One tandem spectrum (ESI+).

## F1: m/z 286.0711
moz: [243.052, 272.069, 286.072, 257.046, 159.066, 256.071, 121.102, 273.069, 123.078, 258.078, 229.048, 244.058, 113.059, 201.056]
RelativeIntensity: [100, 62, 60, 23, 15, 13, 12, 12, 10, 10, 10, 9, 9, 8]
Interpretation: Fragments with one fitting formula: 159.066 C8H7N4+. No formula scored well. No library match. Observed at 255 s.

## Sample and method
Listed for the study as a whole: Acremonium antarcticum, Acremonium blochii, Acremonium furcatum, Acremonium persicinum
Acquired on: impact HD
Study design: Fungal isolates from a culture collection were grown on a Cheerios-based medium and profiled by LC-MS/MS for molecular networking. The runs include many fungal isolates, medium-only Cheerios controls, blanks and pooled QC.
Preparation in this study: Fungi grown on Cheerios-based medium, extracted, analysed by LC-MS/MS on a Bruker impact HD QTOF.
Method: LC-MS/MS, Bruker impact HD
Medium: Cheerios-based medium
Project: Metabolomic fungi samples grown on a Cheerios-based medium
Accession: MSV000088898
